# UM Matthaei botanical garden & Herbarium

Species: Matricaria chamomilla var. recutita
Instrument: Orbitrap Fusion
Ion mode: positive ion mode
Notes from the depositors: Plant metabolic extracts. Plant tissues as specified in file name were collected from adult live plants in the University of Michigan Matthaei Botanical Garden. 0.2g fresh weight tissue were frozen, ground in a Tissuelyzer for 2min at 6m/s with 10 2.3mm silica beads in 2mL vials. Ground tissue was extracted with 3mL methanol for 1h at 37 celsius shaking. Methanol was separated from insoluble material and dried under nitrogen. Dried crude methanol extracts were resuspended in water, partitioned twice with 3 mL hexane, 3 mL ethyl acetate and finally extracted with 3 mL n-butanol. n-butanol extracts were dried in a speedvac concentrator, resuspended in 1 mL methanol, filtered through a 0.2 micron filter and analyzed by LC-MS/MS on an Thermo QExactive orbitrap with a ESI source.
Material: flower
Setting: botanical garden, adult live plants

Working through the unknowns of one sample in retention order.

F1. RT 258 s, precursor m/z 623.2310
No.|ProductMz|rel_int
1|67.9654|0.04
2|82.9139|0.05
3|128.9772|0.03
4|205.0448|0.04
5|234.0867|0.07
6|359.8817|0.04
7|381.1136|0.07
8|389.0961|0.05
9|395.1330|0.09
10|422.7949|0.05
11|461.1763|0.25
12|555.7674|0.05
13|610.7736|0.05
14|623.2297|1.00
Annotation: Composition C28H40NaO14+; not identified further. A better scan would help confirm this.

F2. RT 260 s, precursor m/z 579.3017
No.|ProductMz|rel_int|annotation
1|71.0498|0.13|C4H7O+
2|85.0289|0.17|C4H5O2+
3|105.0700|0.09|C8H9+
4|107.0857|0.14|C8H11+
5|109.1014|0.15|C8H13+
6|119.0857|0.15|C9H11+
7|121.1015|0.12|C9H13+
8|125.0961|0.36|C8H13O+
9|127.1118|0.50|C8H15O+
10|133.1013|0.20|C10H13+
11|143.1065|1.00|C8H15O2+
12|145.0493|0.13|C6H9O4+
13|145.1010|0.41|C11H13+
14|147.1165|0.12|C11H15+
15|167.0702|0.24|C9H11O3+
16|181.0490|0.10|C9H9O4+
17|191.1796|0.18|C14H23+
18|201.1633|0.60|C15H21+
19|219.1741|0.93|C15H23O+
20|237.1839|0.37|C15H25O2+
21|387.1440|0.14|
22|417.1514|0.09|
Annotation: Ion C27H47O13+, likely [M+H]+ of C27H46O13; structure open.

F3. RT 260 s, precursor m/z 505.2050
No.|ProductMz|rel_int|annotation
1|82.9098|0.05|
2|126.0849|0.04|
3|137.0960|0.05|C9H13O+
4|175.1483|0.23|C13H19+
5|205.0471|0.20|C9H10NaO4+
6|219.1770|0.04|
7|293.0989|0.05|C13H18NaO6+
8|329.1858|0.04|
9|356.1999|0.04|C22H28O4+•
10|387.1945|0.04|
11|499.9884|0.05|
12|505.2041|1.00|C24H34NaO10+ (precursor)
Annotation: Ion C24H34NaO10+, likely [M+Na]+ of C24H34O10; structure open. A better scan would help confirm this.
Structure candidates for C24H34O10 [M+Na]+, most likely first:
- COc1cc(C(O)C(CO)Oc2c(OC)cc(CCCO)cc2OC)ccc1OC(CO)CO (7%)
- COc1cc(CCCO)cc(OC(CO)C(O)c2cc(OC)c(OC(CO)CO)c(OC)c2)c1 (3%)
- not listed (90%)

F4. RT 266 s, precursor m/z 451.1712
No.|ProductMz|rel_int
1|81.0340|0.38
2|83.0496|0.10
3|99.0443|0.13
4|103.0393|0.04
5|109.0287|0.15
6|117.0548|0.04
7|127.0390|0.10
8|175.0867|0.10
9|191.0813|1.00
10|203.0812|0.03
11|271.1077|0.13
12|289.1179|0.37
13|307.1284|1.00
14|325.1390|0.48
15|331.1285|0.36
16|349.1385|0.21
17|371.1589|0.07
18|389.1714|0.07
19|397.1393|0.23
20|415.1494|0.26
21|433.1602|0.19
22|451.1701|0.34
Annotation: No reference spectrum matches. Formula candidates: C21H27N2O9+ (score 0.70, explains 100%). Top candidate: [M+H]+ of C21H26N2O9. Under C21H27N2O9+: main product ions: 433.1602 C21H25N2O8+, 415.1494 C21H23N2O7+, 397.1393 C21H21N2O6+, 389.1714 C20H25N2O6+, 371.1589 C20H23N2O5+, 349.1385 C17H21N2O6+, 331.1285 C17H19N2O5+, 325.1390 C15H21N2O6+, 307.1284 C15H19N2O5+, 289.1179 C15H17N2O4+, 271.1077 C15H15N2O3+, 191.0813 C10H11N2O2+, 175.0867 C10H11N2O+, 127.0390 C6H7O3+, 109.0287 C6H5O2+, 103.0393 C4H7O3+, 99.0443 C5H7O2+, 83.0496 C5H7O+, 81.0340 C5H5O+. Mass differences fit H2O to 433.1602, 2 H2O to 415.1494, 3 H2O to 397.1393, C6H10O5 to 289.1179.

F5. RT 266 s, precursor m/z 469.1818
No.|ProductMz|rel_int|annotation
1|81.0340|0.14|C5H5O+
2|83.0496|0.06|C5H7O+
3|99.0442|0.05|C5H7O2+
4|109.0286|0.07|C6H5O2+
5|175.0863|0.04|
6|191.0812|0.59|C10H11N2O2+
7|271.1068|0.04|
8|289.1178|0.20|C15H17N2O4+
9|307.1284|1.00|C15H19N2O5+
10|325.1389|0.90|C15H21N2O6+
11|331.1283|0.22|C17H19N2O5+
12|349.1388|0.15|C17H21N2O6+
13|371.1600|0.06|C20H23N2O5+ (loss of CH6O5)
14|389.1701|0.08|C20H25N2O6+ (loss of CH4O4)
15|397.1386|0.16|C21H21N2O6+ (loss of H8O4)
16|415.1492|0.25|C21H23N2O7+ (loss of 3 H2O)
17|433.1601|0.26|C21H25N2O8+ (loss of 2 H2O)
18|451.1701|0.23|C21H27N2O9+ (loss of H2O)
Annotation: Tentative composition C21H29N2O10+.

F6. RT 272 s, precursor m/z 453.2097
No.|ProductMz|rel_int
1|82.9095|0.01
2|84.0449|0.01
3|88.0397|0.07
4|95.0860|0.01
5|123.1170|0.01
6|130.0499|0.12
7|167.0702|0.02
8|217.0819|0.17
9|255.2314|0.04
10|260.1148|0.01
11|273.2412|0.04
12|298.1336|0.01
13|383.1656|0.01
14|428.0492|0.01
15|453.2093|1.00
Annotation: Composition C21H34NaO9+; not identified further. A better scan would help confirm this.

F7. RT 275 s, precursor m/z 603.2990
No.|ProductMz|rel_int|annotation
1|77.0807|0.04|
2|87.1145|0.05|
3|87.9269|0.04|
4|146.0650|0.05|
5|423.2370|0.07|C21H36NaO7+
6|425.2502|0.45|C21H38NaO7+
7|447.7533|0.05|
8|459.9203|0.05|
9|603.2975|1.00|C27H48NaO13+ (precursor)
Annotation: Ion C27H48NaO13+, likely [M+Na]+ of C27H48O13; structure open. A better scan would help confirm this.
Structure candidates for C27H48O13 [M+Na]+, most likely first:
- C=CC(C)(CCC=C(C)CCC(OC1OC(CO)C(O)C(O)C1O)C(C)(C)O)OC1OC(CO)C(O)C(O)C1O (in silico) (11%)
- C=CC(C)(CCC=C(C)CCC(O)C(C)(C)OC1OC(CO)C(O)C(O)C1O)OC1OC(CO)C(O)C(O)C1O (in silico) (4%)
- not listed (85%)

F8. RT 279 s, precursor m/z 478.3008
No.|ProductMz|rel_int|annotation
1|95.0496|0.11|C6H7O+
2|121.1012|0.05|C9H13+
3|125.0962|0.09|C8H13O+
4|143.1066|1.00|C8H15O2+
5|167.1065|0.08|C10H15O2+
6|183.1377|0.11|C11H19O2+
7|185.1172|0.09|C10H17O3+
8|235.1689|0.16|C15H23O2+
9|253.1794|0.19|C15H25O3+
10|478.3026|0.04|C23H44NO9+ (precursor)
Annotation: Ion C23H44NO9+, likely [M+NH4]+ of C23H40O9; structure open. A better scan would help confirm this.

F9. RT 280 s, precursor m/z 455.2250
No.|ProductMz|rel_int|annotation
1|307.1212|0.04|
2|385.1828|0.66|C17H30NaO8+ (loss of C4H6O)
3|409.1529|0.21|
4|427.1628|0.03|
5|437.2157|0.02|
6|455.2247|1.00|C21H36NaO9+ (precursor)
Annotation: Ion C21H36NaO9+, likely [M+Na]+ of C21H36O9; structure open. A better scan would help confirm this.

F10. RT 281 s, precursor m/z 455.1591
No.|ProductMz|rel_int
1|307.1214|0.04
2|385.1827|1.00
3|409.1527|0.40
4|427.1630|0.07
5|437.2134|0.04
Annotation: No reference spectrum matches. Formula candidates: C22H32ClN2O2S2+ (score 0.15, explains 91%). Mass differences fit CH2O2 to 409.1527.

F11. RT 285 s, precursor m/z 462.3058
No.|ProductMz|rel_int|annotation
1|107.0857|0.04|
2|125.0961|0.27|C8H13O+
3|127.1117|0.09|C8H15O+
4|143.1066|1.00|C8H15O2+
5|219.1737|0.06|C15H23O+
6|305.1591|0.49|C14H25O7+
Annotation: Ion C23H44NO8+, likely [M+NH4]+ of C23H40O8; structure open. A better scan would help confirm this.

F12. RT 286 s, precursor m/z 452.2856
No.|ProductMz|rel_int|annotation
1|69.0704|0.03|
2|71.0498|0.20|C4H7O+
3|84.0813|0.24|C5H10N+
4|95.0861|0.05|C7H11+
5|109.1015|0.25|C8H13+
6|121.1009|0.04|C9H13+
7|123.1171|0.44|C9H15+
8|144.1022|0.07|C7H14NO2+
9|145.1009|0.04|
10|149.1324|0.05|C11H17+
11|151.1112|0.08|C10H15O+
12|167.1430|0.78|C11H19O+
13|169.1222|0.35|C10H17O2+
14|170.2034|0.03|
15|171.1948|0.04|
16|185.1535|1.00|C11H21O2+
17|220.2688|0.03|
18|237.1850|0.19|C15H25O2+
19|288.1444|0.10|
20|292.1111|0.04|
21|334.6571|0.05|
22|364.6814|0.03|
Annotation: Tentative composition C21H42NO9+. Another ion of the same compound would help confirm this.

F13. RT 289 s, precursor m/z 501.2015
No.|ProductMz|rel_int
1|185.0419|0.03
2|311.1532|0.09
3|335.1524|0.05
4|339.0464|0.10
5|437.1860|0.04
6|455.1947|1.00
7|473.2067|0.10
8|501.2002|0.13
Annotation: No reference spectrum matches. Formula candidates: C25H35NaO7P+ (score 0.27, explains 89%). Mass differences fit CO to 473.2067, CH2O2 to 455.1947.

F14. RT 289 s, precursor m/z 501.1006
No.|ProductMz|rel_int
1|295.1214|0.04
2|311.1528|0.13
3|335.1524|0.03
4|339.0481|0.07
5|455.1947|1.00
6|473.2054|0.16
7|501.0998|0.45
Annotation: Tentative composition C22H22NaO12+. A better scan would help confirm this. Much of the strong signal is not assigned to this ion.

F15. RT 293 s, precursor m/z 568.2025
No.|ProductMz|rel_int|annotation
1|52.9503|0.05|
2|97.0288|1.00|C5H5O2+
3|145.0498|0.06|C6H9O4+
4|153.9030|0.06|
5|167.0695|0.08|C9H11O3+
6|177.0534|0.09|
7|237.0758|0.12|C12H13O5+
8|292.9154|0.07|
9|334.6823|0.06|
10|366.2117|0.07|
11|370.6680|0.06|
12|528.9526|0.08|
Annotation: Tentative composition C26H34NO13+.

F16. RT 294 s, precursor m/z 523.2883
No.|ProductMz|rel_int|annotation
1|71.9860|0.02|
2|84.0806|0.02|
3|134.9201|0.02|
4|157.2004|0.03|
5|223.2018|0.03|
6|255.1883|0.03|
7|263.1431|0.03|C19H19O+
8|271.9989|0.02|
9|343.2234|0.12|C20H32NaO3+
10|345.2388|0.24|C20H34NaO3+
11|361.0910|0.03|
12|389.2005|0.04|
13|432.2260|0.02|
14|523.2873|1.00|C26H44NaO9+ (precursor)
Annotation: Ion C26H44NaO9+, likely [M+Na]+ of C26H44O9; structure open. A better scan would help confirm this.

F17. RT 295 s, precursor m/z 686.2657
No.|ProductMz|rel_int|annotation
1|125.0596|0.03|
2|149.0595|0.12|C9H9O2+
3|161.0597|0.16|C10H9O2+
4|175.0755|0.16|C11H11O2+
5|221.0806|0.25|C12H13O4+
6|273.1118|1.00|C16H17O4+
7|283.0963|0.03|
8|299.1277|0.03|
9|327.1220|0.26|C19H19O5+
10|339.1219|0.04|
11|345.1331|0.23|C19H21O6+
Annotation: [M+NH4]+ of C31H40O16; a weak lead is COc1cc(C2Oc3c(OC)cc(C=COC4OC(CO)C(O)C(O)C4O)cc3C2CO)ccc1OC1OC(CO)C(O)C(O)C1O or something close to it. Likely class: 2-arylbenzofuran flavonoids.
Structure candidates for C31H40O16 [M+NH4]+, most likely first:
- COc1cc(C2Oc3c(OC4OC(CO)C(O)C(O)C4O)cc(CCC=O)cc3C2CO)ccc1OC1OC(CO)C(O)C(O)C1O (in silico) (7%)
- COc1cc(C2Oc3c(OC)cc(C=COC4OC(CO)C(O)C(O)C4O)cc3C2CO)ccc1OC1OC(CO)C(O)C(O)C1O (6%)
- not listed (87%)

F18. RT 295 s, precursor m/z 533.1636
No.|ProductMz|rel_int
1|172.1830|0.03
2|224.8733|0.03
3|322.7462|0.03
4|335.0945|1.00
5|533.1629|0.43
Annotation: Tentative composition C26H29O12+. A better scan would help confirm this.

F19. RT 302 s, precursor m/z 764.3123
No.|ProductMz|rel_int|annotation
1|131.0491|0.03|
2|137.0596|0.17|C8H9O2+
3|151.0389|0.49|C8H7O3+
4|163.0751|0.03|
5|165.0545|0.04|
6|167.0705|0.08|C9H11O3+
7|175.0753|0.04|
8|179.0700|0.06|C10H11O3+
9|181.0490|0.10|C9H9O4+
10|191.0701|1.00|C11H11O3+
11|193.0858|0.03|
12|203.0700|0.04|C12H11O3+
13|205.0858|0.04|C12H13O3+
14|209.0815|0.06|C11H13O4+
15|233.0803|0.05|C13H13O4+
16|235.0963|0.05|C13H15O4+
17|263.0910|0.22|C14H15O5+
18|327.1224|0.06|C19H19O5+
19|355.1174|0.15|C20H19O6+
20|369.1332|0.07|C21H21O6+
21|387.1433|0.57|C21H23O7+
Annotation: [M+NH4]+ of C37H46O16; a weak lead is COc1cc(C2OC(c3cc(OC)c(OC(CO)C(O)c4ccc(OC5OC(CO)C(O)C(O)C5O)c(OC)c4)c(OC)c3)C3COCC23)ccc1O or something close to it. Likely class: Lignan glycosides.

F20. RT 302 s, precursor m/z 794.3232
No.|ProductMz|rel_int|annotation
1|93.0340|0.04|
2|121.0647|0.04|
3|137.0596|0.06|C8H9O2+
4|149.0598|0.08|C9H9O2+
5|151.0389|0.21|C8H7O3+
6|153.0912|0.05|C9H13O2+
7|167.0709|0.10|C9H11O3+
8|177.0547|0.15|C10H9O3+
9|181.0497|0.10|C9H9O4+
10|181.0856|0.18|C10H13O3+
11|191.0701|0.58|C11H11O3+
12|193.0866|0.04|C11H13O3+
13|209.0807|1.00|C11H13O4+
14|233.0798|0.04|
15|263.0912|0.14|C14H15O5+
16|355.1174|0.09|C20H19O6+
17|387.1442|0.25|C21H23O7+
18|417.1544|0.06|C22H25O8+
19|747.3027|0.03|
20|747.4333|0.04|
Annotation: [M+NH4]+ of C38H48O17; a weak lead is COc1cc(C(O)C(CO)Oc2c(OC)cc(C3OC(c4cc(OC)c(O)c(OC)c4)C4COCC34)cc2OC)ccc1OC1OC(CO)C(O)C(O)C1O or something close to it. Likely class: Lignan glycosides.

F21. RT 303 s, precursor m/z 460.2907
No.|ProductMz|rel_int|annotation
1|127.1118|0.15|C8H15O+
2|161.0959|0.04|C11H13O+
3|217.1585|0.18|C15H21O+
4|235.1690|1.00|C15H23O2+
5|253.1794|0.24|C15H25O3+
Annotation: Ion C23H42NO8+, likely [M+NH4]+ of C23H38O8; structure open.

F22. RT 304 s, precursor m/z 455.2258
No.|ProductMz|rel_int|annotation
1|201.0366|0.06|C6H10NaO6+
2|217.1198|0.17|C12H18NaO2+
3|275.1617|0.02|C15H24NaO3+
4|311.1535|0.03|
5|327.1405|0.03|C14H24NaO7+
6|355.1724|0.38|C16H28NaO7+
7|395.2041|0.12|C19H32NaO7+ (loss of C2H4O2)
8|410.1904|0.01|
9|423.1978|0.04|C20H32NaO8+ (loss of CH4O)
10|427.1938|0.02|C19H32NaO9+ (loss of C2H4)
11|437.2162|0.05|C21H34NaO8+ (loss of H2O)
12|455.2254|1.00|C21H36NaO9+ (precursor)
Annotation: Ion C21H36NaO9+, likely [M+Na]+ of C21H36O9; structure open.
